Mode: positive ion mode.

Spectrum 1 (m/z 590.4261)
MAJOR: 133.085; 165.090 [C10H13O2+]; 177.111; 247.205 [C17H27O+]; 291.232 [C19H31O2+]
MODERATE: 121.064 [C8H9O+]; 147.079 [C10H11O+]; 163.108; 209.115 [C12H17O3+]; 248.207; 292.235; 335.256; 447.256 [C22H39O9+]; 573.398 [C31H57O9+ loss of NH3]
Result: [M+NH4]+ of C31H56O9; a weak lead is CCCCCCCCCc1ccc(OCCOCCOCCOCCOCCOCCOCCOCCO)cc1 or something close to it. Confidence 0.52. RT 507 s.
Possible structures for C31H56O9 [M+NH4]+ (probability): CCCCCCC(C)(C)c1ccc(OCCOCCOCCOCCOCCOCCOCCOCCO)cc1 19%; CCCCCCCCCc1ccc(OCCOCCOCCOCCOCCOCCOCCOCCO)cc1 19%; none of these 62%

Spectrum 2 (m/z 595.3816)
MAJOR: 595.382 [C33H55O9+ (precursor)]
MINOR: 271.152 [C14H23O5+]; 287.147 [C14H23O6+]; 469.240 [C24H37O9+]
Result: Best ion formula, uncertain: C33H55O9+. A better scan would help confirm this. Confidence 0.77. RT 502 s.
Possible structures for C33H54O9 [M+H]+ (probability): CC(C)CCC(O)C(C)C1C(OC2OC(CO)C(O)C(O)C2O)CC2C3CC=C4CC(O)CCC4(C)C3CC(=O)C21C 16%; none of these 84%

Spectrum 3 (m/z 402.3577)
MAJOR: 283.263 [C18H35O2+]
MODERATE: 284.266; 402.357 [C23H48NO4+ (precursor)]
MINOR: 310.309 [C20H40NO+ loss of C3H8O3]
Result: Likely 2-hexadecanoyloxyethyl-bis(2-hydroxyethyl)-methylazanium, CCCCCCCCCCCCCCCC(=O)OCC[N+](C)(CCO)CCO or a close isomer (C23H48NO4, [M]+). Confidence 0.70. RT 488 s.
Possible structures (probability): 2-hexadecanoyloxyethyl-bis(2-hydroxyethyl)-methylazanium, CCCCCCCCCCCCCCCC(=O)OCC[N+](C)(CCO)CCO as [M]+ 70%; 2-[2-[2-(methylamino)ethoxy]ethoxy]ethyl hexadecanoate, CCCCCCCCCCCCCCCC(=O)OCCOCCOCCNC as [M+H]+ 5%; none of these 25%

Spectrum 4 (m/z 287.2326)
MAJOR: 184.169 [C11H22NO+]
MODERATE: 127.111 [C8H15O+]; 185.174
MINOR: 109.100 [C8H13+]
Result: [M+H]+ of C15H30N2O3, probably carboxymethyl-dimethyl-[3-(octanoylamino)propyl]azanium, CCCCCCCC(=O)NCCC[N+](C)(C)CC(=O)[O-]. Confidence 0.82. RT 267 s.
Possible structures for C15H30N2O3 [M+H]+ (probability): carboxymethyl-dimethyl-[3-(octanoylamino)propyl]azanium, CCCCCCCC(=O)NCCC[N+](C)(C)CC(=O)[O-] 82%; none of these 18%

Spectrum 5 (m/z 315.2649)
MAJOR: 212.201 [C13H26NO+]
MODERATE: 155.143 [C10H19O+]; 213.203
Result: [M+H]+ of C17H34N2O3; best candidate, uncertain: 2-[3-(decanoylamino)propyl-dimethylazaniumyl]acetate, CCCCCCCCCC(=O)NCCC[N+](C)(C)CC(=O)[O-]. Confidence 0.54. RT 325 s.
Possible structures for C17H34N2O3 [M+H]+ (probability): 2-[3-(decanoylamino)propyl-dimethylazaniumyl]acetate, CCCCCCCCCC(=O)NCCC[N+](C)(C)CC(=O)[O-] 54%; none of these 46%

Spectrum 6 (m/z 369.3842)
MAJOR: 324.326 [C21H42NO+ loss of C2H7N]
MODERATE: 120.103; 325.327; 369.384 [C23H49N2O+ (precursor)]
MINOR: 326.337; 328.358 [C21H46NO+ loss of C2H3N]
Result: Likely Stearamidopropyl dimethylamine, CCCCCCCCCCCCCCCCCC(=O)NCCCN(C)C or a close isomer (C23H48N2O, [M+H]+). Class: Fatty Acyls. Confidence 0.80. RT 517 s.
Possible structures for C23H48N2O [M+H]+ (probability): Stearamidopropyl dimethylamine, CCCCCCCCCCCCCCCCCC(=O)NCCCN(C)C 80%; none of these 20%

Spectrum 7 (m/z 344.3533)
MAJOR: 344.353 [C21H46NO2+ (precursor)]
MODERATE: 102.090 [C5H12NO+]; 120.102 [C5H14NO2+]; 300.325 [C19H42NO+ loss of C2H4O]
MINOR: 100.074 [C5H10NO+]; 118.085 [C5H12NO2+]; 121.107; 268.301 [C18H38N+ loss of C3H8O2]; 282.314 [C19H40N+ loss of C2H6O2]; 297.301; 298.308 [C19H40NO+ loss of C2H6O]; 301.328
Result: [M]+ of C21H46NO2; a weak lead is hexadecyl-bis(2-hydroxyethyl)-methylazanium, CCCCCCCCCCCCCCCC[N+](C)(CCO)CCO or something close to it. Confidence 0.67. RT 474 s.
Possible structures for C21H46NO2 [M]+ (probability): hexadecyl-bis(2-hydroxyethyl)-methylazanium, CCCCCCCCCCCCCCCC[N+](C)(CCO)CCO 67%; none of these 33%

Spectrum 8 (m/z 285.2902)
MAJOR: 240.232 [C15H30NO+ loss of C2H7N]
MODERATE: 183.174 [C12H23O+]; 241.236; 285.292 [C17H37N2O+ (precursor)]
Result: Likely N-[3-(Dimethylamino)propyl]dodecanamide, CCCCCCCCCCCC(=O)NCCCN(C)C or a close isomer (C17H36N2O, [M+H]+). Confidence 0.90. RT 376 s.
Possible structures for C17H36N2O [M+H]+ (probability): N-[3-(Dimethylamino)propyl]dodecanamide, CCCCCCCCCCCC(=O)NCCCN(C)C 90%; none of these 10%

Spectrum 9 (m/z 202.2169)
MAJOR: 202.217 [C12H28NO+ (precursor)]
MODERATE: 158.190 [C10H24N+ loss of C2H4O]
MINOR: 114.956
Result: Composition C12H28NO+; not identified further. Confidence 0.99. RT 271 s.

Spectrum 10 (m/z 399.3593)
MAJOR: 296.296 [C19H38NO+]
MODERATE: 297.298
Result: Likely pendecamaine, CCCCCCCCCCCCCCCC(=O)NCCC[N+](C)(C)CC(=O)[O-] or a close isomer (C23H46N2O3, [M+H]+). Confidence 0.80. RT 466 s.
Possible structures for C23H46N2O3 [M+H]+ (probability): pendecamaine, CCCCCCCCCCCCCCCC(=O)NCCC[N+](C)(C)CC(=O)[O-] 80%; none of these 20%

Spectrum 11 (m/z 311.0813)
MAJOR: 108.043; 156.010 [C6H6NO2S+]; 156.076 [C6H10N3O2+]
MODERATE: 92.046; 154.060 [C6H8N3O2+]; 155.068; 157.079; 173.059; 218.022 [C6H8N3O4S+ loss of C6H7N]; 230.081; 245.103 [C12H13N4O2+ loss of H2O2S]; 311.080 [C12H15N4O4S+ (precursor)]
Result: [M+H]+ of C12H14N4O4S, probably Sulfadimethoxine, COc1cc(NS(=O)(=O)c2ccc(N)cc2)nc(OC)n1. Confidence 0.78. RT 284 s.
Possible structures for C12H14N4O4S [M+H]+ (probability): Sulfadimethoxine, COc1cc(NS(=O)(=O)c2ccc(N)cc2)nc(OC)n1 78%; sulphamoprine, COc1cc(OC)nc(NS(=O)(=O)c2ccc(N)cc2)n1 9%; Sulfadoxine, COc1ncnc(NS(=O)(=O)c2ccc(N)cc2)c1OC 5%; none of these 8%

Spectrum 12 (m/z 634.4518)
MAJOR: 133.085 [C6H13O3+]; 165.091 [C10H13O2+]; 177.112 [C8H17O4+]; 247.205 [C17H27O+]; 291.231 [C19H31O2+]; 617.427 [C33H61O10+ loss of NH3]
MODERATE: 121.063 [C8H9O+]; 147.079 [C10H11O+]; 209.117 [C12H17O3+]; 248.207; 273.221 [C19H29O+]; 292.235; 335.260 [C21H35O3+]; 634.449 [C33H64NO10+ (precursor)]
Result: [M+NH4]+ of C33H60O10; best candidate, uncertain: Nonoxynol-9, CCCCCCCCCc1ccc(OCCOCCOCCOCCOCCOCCOCCOCCOCCO)cc1. Confidence 0.53. RT 505 s.
Possible structures for C33H60O10 [M+NH4]+ (probability): Nonoxynol-9, CCCCCCCCCc1ccc(OCCOCCOCCOCCOCCOCCOCCOCCOCCO)cc1 53%; CCC(C)CCC(CC)c1ccc(OCCOCCOCCOCCOCCOCCOCCOCCOCCO)cc1 7%; CCC(C)CC(C)(CC)c1ccc(OCCOCCOCCOCCOCCOCCOCCOCCOCCO)cc1 6%; CCCCCCC(C)(C)c1ccc(OCCOCCOCCOCCOCCOCCOCCOCCOCCO)cc1 5%; none of these 29%

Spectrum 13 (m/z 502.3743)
MAJOR: 121.064 [C8H9O+]; 133.085; 165.090 [C10H13O2+]; 209.118 [C12H17O3+]; 247.205 [C17H27O+]; 291.231; 359.206 [C18H31O7+]
MODERATE: 147.079 [C10H11O+]; 163.111 [C11H15O+]; 177.113; 248.208; 292.233; 360.210; 433.191
Result: [M+NH4]+ of C27H48O7; a weak lead is CCCCCCCCCc1ccc(OCCOCCOCCOCCOCCOCCO)cc1 or something close to it. Class: Benzene and substituted derivatives. Confidence 0.51. RT 510 s.
Possible structures for C27H48O7 [M+NH4]+ (probability): CCCCCCCCCc1ccc(OCCOCCOCCOCCOCCOCCO)cc1 37%; CCCCCCC(C)(C)c1ccc(OCCOCCOCCOCCOCCOCCO)cc1 29%; CCC(C)CCC(CC)c1ccc(OCCOCCOCCOCCOCCOCCO)cc1 4%; none of these 30%

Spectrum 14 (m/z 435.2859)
MAJOR: 139.050 [C6H7N2O2+]; 435.286 [C24H39N2O5+ (precursor)]
MODERATE: 107.083 [C3H11N2O2+]; 121.040 [C6H5N2O+]; 125.093; 140.052; 417.269
MINOR: 418.276
Result: C24H39N2O5+; most likely C24H38N2O5 as [M+H]+. No structure assigned. Confidence 0.83. RT 383 s.
Possible structures for C24H38N2O5 [M+H]+ (probability): O=C(O)CCCCCCCCCCCCCCCCC(=O)Nc1ncccc1C(=O)O (in silico) 11%; none of these 89%

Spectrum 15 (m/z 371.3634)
MAJOR: 283.262 [C18H35O2+ loss of C4H12N2]; 310.311 [C20H40NO+ loss of C2H7NO]
MODERATE: 284.267; 311.313; 312.316; 354.337 [C22H44NO2+ loss of NH3]; 371.364 [C22H47N2O2+ (precursor)]
Result: C22H47N2O2+; most likely C22H46N2O2 as [M+H]+. No structure assigned. Confidence 0.97. RT 497 s.
Possible structures for C22H46N2O2 [M+H]+ (probability): N-[2-(2-hydroxyethylamino)ethyl]octadecanamide, CCCCCCCCCCCCCCCCCC(=O)NCCNCCO 30%; N-(2-aminoethyl)-N-(2-hydroxyethyl)octadecanamide, CCCCCCCCCCCCCCCCCC(=O)N(CCN)CCO 3%; none of these 67%

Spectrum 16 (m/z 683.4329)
MAJOR: 683.434 [C37H63O11+ (precursor)]
MINOR: 133.084; 597.324 [C31H49O11+ loss of C6H14]
Result: [M+H]+ of C37H62O11; best candidate, uncertain: Dereplicator Identification - 26-deoxylaidlomycin, CCC(=O)OC(C(C)C(=O)O)C(C)C1OC2(CCC(C)(C3CCC(C)(C4OC(C5OC(C)(O)C(C)CC5C)CC4C)O3)O2)CC(O)C1C. A better scan would help confirm this. Confidence 0.59. RT 504 s.
Possible structures for C37H62O11 [M+H]+ (probability): Dereplicator Identification - 26-deoxylaidlomycin, CCC(=O)OC(C(C)C(=O)O)C(C)C1OC2(CCC(C)(C3CCC(C)(C4OC(C5OC(C)(O)C(C)CC5C)CC4C)O3)O2)CC(O)C1C 59%; CCC(=O)OC(C(C)C(=O)O)C(C)C1OC2(CCC1C)CCC(C)(C1CCC(C)(C3OC(C4OC(O)(CO)C(C)CC4C)CC3C)O1)O2 (in silico) 3%; none of these 38%

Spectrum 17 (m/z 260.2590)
MAJOR: 260.258 [C15H34NO2+ (precursor)]
MODERATE: 102.090 [C5H12NO+]; 120.102 [C5H14NO2+]; 216.232 [C13H30NO+ loss of C2H4O]
MINOR: 121.101 [C9H13+]; 184.206 [C12H26N+ loss of C3H8O2]; 185.207; 198.219 [C13H28N+ loss of C2H6O2]; 214.214 [C13H28NO+ loss of C2H6O]; 217.233
Result: [M]+ of C15H34NO2; a weak lead is decyl-bis(2-hydroxyethyl)-methylazanium, CCCCCCCCCC[N+](C)(CCO)CCO or something close to it. Confidence 0.66. RT 328 s.
Possible structures for C15H34NO2 [M]+ (probability): decyl-bis(2-hydroxyethyl)-methylazanium, CCCCCCCCCC[N+](C)(CCO)CCO 66%; none of these 34%

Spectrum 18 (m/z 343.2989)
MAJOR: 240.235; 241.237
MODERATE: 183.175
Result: Composition C19H39N2O3+; not identified further. Another ion of the same compound would help confirm this. Some main peaks are unassigned, so the spectrum may be mixed. RT 373 s.

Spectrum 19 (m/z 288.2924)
MAJOR: 288.292 [C17H38NO2+ (precursor)]
MODERATE: 102.090 [C5H12NO+]; 120.101 [C5H14NO2+]; 244.264 [C15H34NO+ loss of C2H4O]
MINOR: 118.086 [C5H12NO2+]; 121.105; 212.237 [C14H30N+ loss of C3H8O2]; 213.239; 226.256; 242.247 [C15H32NO+ loss of C2H6O]; 245.266
Result: [M]+ of C17H38NO2; a weak lead is dodecyl-bis(2-hydroxyethyl)-methylazanium, CCCCCCCCCCCC[N+](C)(CCO)CCO or something close to it. Confidence 0.55. RT 379 s.
Possible structures for C17H38NO2 [M]+ (probability): dodecyl-bis(2-hydroxyethyl)-methylazanium, CCCCCCCCCCCC[N+](C)(CCO)CCO 55%; none of these 45%

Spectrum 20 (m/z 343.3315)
MAJOR: 255.232 [C16H31O2+ loss of C4H12N2]; 282.279 [C18H36NO+ loss of C2H7NO]
MODERATE: 256.234; 283.282; 284.287; 326.304 [C20H40NO2+ loss of NH3]
MINOR: 343.327
Result: C20H43N2O2+; most likely C20H42N2O2 as [M+H]+. No structure assigned. Confidence 0.98. RT 454 s.
Possible structures for C20H42N2O2 [M+H]+ (probability): N-[2-(2-hydroxyethylamino)ethyl]hexadecanamide, CCCCCCCCCCCCCCCC(=O)NCCNCCO 30%; CCCCCCCCCCCCCCCC(=O)N(CCN)CCO (in silico) 9%; none of these 61%

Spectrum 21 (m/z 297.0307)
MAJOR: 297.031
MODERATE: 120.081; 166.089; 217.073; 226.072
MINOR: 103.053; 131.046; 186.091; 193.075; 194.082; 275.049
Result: Composition C13H10N2NaO3S+; not identified further. RT 180 s.

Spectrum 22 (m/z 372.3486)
MAJOR: 283.264 [C18H35O2+ loss of C4H11NO]
MODERATE: 284.267; 310.309 [C20H40NO+ loss of C2H6O2]; 372.349 [C22H46NO3+ (precursor)]
Result: C22H46NO3+; most likely C22H45NO3 as [M+H]+. No structure assigned. Confidence 0.82. RT 499 s.
Possible structures for C22H46NO3 [M]+ (probability): 2-hexadecanoyloxyethyl-(2-hydroxyethyl)-dimethylazanium, CCCCCCCCCCCCCCCC(=O)OCC[N+](C)(C)CCO 11%; none of these 89%

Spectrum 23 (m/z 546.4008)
MAJOR: 133.085; 165.090 [C10H13O2+]; 247.206 [C17H27O+]; 291.232 [C19H31O2+]
MODERATE: 121.064 [C8H9O+]; 147.079 [C10H11O+]; 149.096 [C10H13O+]; 177.111; 209.118 [C12H17O3+]; 248.209; 292.233; 335.256; 403.232 [C20H35O8+]; 529.374 [C29H53O8+ loss of NH3]
Result: [M+NH4]+ of C29H52O8; a weak lead is CCCCCCCCCc1ccc(OCCOCCOCCOCCOCCOCCOCCO)cc1 or something close to it. Confidence 0.51. RT 508 s.
Possible structures for C29H52O8 [M+NH4]+ (probability): CCCCCCCCCc1ccc(OCCOCCOCCOCCOCCOCCOCCO)cc1 21%; CCCCCCC(C)(C)c1ccc(OCCOCCOCCOCCOCCOCCOCCO)cc1 17%; none of these 62%

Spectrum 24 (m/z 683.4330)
MAJOR: 683.434 [C37H63O11+ (precursor)]
MINOR: 597.329 [C31H49O11+ loss of C6H14]; 598.354
Result: [M+H]+ of C37H62O11; best candidate, uncertain: Dereplicator Identification - 26-deoxylaidlomycin, CCC(=O)OC(C(C)C(=O)O)C(C)C1OC2(CCC(C)(C3CCC(C)(C4OC(C5OC(C)(O)C(C)CC5C)CC4C)O3)O2)CC(O)C1C. A better scan would help confirm this. Confidence 0.59. RT 503 s.
Possible structures for C37H62O11 [M+H]+ (probability): Dereplicator Identification - 26-deoxylaidlomycin, CCC(=O)OC(C(C)C(=O)O)C(C)C1OC2(CCC(C)(C3CCC(C)(C4OC(C5OC(C)(O)C(C)CC5C)CC4C)O3)O2)CC(O)C1C 59%; CCC(=O)OC(C(C)C(=O)O)C(C)C1OC2(CCC1C)CCC(C)(C1CCC(C)(C3OC(C4OC(O)(CO)C(C)CC4C)CC3C)O1)O2 (in silico) 3%; none of these 38%

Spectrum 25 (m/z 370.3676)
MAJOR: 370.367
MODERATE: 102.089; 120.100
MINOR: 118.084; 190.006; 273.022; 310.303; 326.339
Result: [M]+ of C23H48NO2; a weak lead is bis(2-hydroxyethyl)-methyl-[(Z)-octadec-9-enyl]azanium, CCCCCCCCC=CCCCCCCCC[N+](C)(CCO)CCO or something close to it. RT 486 s.

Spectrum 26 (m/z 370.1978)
MAJOR: 324.192 [C16H26N3O4+ loss of CH2O2]; 370.196 [C17H28N3O6+ (precursor)]
MODERATE: 110.070 [C5H8N3+]; 156.076 [C6H10N3O2+]; 306.185; 325.194
Result: C17H28N3O6+; most likely C17H27N3O6 as [M+H]+. No structure assigned. A better scan would help confirm this. Confidence 0.82. RT 195 s.
Possible structures for C17H27N3O6 [M+H]+ (probability): O=C(O)CCCCCCCCC(O)C(=O)NC(Cc1cnc[nH]1)C(=O)O (in silico) 7%; O=C(O)CCCCCCCC(O)CC(=O)NC(Cc1cnc[nH]1)C(=O)O (in silico) 4%; none of these 89%

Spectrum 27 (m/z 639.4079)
MAJOR: 639.408 [C33H60NaO10+ (precursor)]
MINOR: 142.062; 155.065; 199.097 [C10H15O4+]; 232.087; 243.119; 287.141; 553.301 [C27H46NaO10+ loss of C6H14]
Result: [M+Na]+ of C33H60O10; best candidate, uncertain: Nonoxynol-9, CCCCCCCCCc1ccc(OCCOCCOCCOCCOCCOCCOCCOCCOCCO)cc1. Another ion of the same compound would help confirm this. Confidence 0.50. RT 505 s.

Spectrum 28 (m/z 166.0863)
MAJOR: 103.053 [C8H7+ loss of CH5NO2]; 120.080 [C8H10N+ loss of CH2O2]
MODERATE: 91.050; 102.045; 104.055; 118.065 [C8H8N+ loss of CH4O2]; 121.083
MINOR: 93.070 [C7H9+ loss of C2H3NO2]
Result: [M+H]+ of C9H11NO2; best candidate, uncertain: Phenylalanine, NC(Cc1ccccc1)C(=O)O. Confidence 0.67. RT 51 s.
Possible structures for C9H11NO2 [M+H]+ (probability): Phenylalanine, NC(Cc1ccccc1)C(=O)O 67%; none of these 33%

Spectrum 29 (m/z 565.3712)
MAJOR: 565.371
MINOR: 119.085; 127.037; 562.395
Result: Best ion formula, uncertain: C30H54NaO8+. A better scan would help confirm this. Confidence 0.70. RT 527 s.

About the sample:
Organism listed for the study: Homo sapiens
Instrument: maXis
Sample: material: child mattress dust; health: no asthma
Dataset: Mattress Dust
Keywords: asthma
Repository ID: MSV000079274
